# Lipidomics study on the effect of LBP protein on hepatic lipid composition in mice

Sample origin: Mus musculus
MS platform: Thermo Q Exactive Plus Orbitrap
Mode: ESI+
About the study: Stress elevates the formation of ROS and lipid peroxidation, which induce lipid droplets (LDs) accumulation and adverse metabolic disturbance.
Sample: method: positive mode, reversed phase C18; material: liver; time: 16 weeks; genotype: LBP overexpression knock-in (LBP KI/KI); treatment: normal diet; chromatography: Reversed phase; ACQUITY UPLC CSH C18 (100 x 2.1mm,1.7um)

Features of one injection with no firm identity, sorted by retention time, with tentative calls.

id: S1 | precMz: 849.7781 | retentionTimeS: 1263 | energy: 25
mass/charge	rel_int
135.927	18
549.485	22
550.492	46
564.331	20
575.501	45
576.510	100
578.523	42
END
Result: The ion is C53H102NO6+. The selected precursor is its M+1 isotope peak.

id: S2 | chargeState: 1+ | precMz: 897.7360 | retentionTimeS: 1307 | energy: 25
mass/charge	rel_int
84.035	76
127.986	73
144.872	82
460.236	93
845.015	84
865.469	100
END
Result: The ion is C55H102KO6+. This ion alone may not settle the call.

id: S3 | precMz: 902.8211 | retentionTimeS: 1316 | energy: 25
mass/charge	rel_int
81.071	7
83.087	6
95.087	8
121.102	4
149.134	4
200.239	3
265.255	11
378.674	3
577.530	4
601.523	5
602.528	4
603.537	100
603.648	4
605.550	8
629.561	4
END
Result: The ion is C57H108NO6+.

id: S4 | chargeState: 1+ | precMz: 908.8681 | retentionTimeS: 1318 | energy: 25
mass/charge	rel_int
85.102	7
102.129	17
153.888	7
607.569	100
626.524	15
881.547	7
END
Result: The ion is C57H114NO6+.

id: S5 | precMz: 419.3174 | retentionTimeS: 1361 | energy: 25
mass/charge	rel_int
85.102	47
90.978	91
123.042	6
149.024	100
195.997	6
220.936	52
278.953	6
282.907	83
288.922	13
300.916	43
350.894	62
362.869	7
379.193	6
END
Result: Ion C26H43O4+, likely [M+H]+ of C26H42O4; structure open. Some main peaks are unassigned, so the spectrum may be mixed. The spectrum may be mixed.

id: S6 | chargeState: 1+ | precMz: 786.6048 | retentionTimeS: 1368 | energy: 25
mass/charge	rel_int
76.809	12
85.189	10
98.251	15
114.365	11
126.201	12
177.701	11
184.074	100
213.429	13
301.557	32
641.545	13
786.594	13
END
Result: The ion is C44H85NO8P+. This scan alone may not settle the call.

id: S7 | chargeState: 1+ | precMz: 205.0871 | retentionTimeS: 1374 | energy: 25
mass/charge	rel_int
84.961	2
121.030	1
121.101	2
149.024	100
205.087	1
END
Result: Tentative composition C12H13O3+.
Possible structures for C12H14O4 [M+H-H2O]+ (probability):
Diethyl phthalate, CCOC(=O)c1ccccc1C(=O)OCC (0.27)
none of these (0.73)
Peak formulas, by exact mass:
205.087: C12H13O3+ precursor
149.024: C8H5O3+

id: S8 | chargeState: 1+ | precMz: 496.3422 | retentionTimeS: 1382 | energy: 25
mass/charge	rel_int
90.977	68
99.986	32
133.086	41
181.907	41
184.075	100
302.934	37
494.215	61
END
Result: Tentative composition C24H51NO7P+. Some main peaks are unassigned, so the spectrum may be mixed.

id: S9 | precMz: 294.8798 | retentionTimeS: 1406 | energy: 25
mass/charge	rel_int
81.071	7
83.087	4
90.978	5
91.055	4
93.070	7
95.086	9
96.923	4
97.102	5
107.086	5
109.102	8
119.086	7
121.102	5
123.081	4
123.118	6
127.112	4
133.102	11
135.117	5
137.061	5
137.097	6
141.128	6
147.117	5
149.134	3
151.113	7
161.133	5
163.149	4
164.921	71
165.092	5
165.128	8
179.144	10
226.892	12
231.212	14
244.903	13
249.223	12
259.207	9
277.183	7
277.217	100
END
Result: Fragments with one fitting formula: 93.070 C7H9+, 81.071 C6H9+. No confident formula. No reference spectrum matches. The spectrum may be mixed.

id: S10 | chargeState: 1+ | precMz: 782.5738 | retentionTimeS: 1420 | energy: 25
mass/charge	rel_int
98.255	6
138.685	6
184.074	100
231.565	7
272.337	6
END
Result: The ion is C42H82NNaO8P+. This ion alone may not settle the call.

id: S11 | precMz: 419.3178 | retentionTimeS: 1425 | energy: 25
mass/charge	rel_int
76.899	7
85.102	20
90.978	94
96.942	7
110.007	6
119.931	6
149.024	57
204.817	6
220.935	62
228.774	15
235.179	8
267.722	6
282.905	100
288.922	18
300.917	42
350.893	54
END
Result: The ion is C26H43O4+. Some main peaks are unassigned, so the spectrum may be mixed. The spectrum may be mixed.

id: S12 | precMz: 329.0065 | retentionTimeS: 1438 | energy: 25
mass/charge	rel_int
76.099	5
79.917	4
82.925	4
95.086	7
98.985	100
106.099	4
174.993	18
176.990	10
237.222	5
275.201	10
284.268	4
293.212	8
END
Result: Fragments with one fitting formula: 95.086 C7H11+. Ranked ion formulas (unconfirmed): C12H10O9P+ (score 0.24, explains 34%). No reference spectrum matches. The spectrum may be mixed.
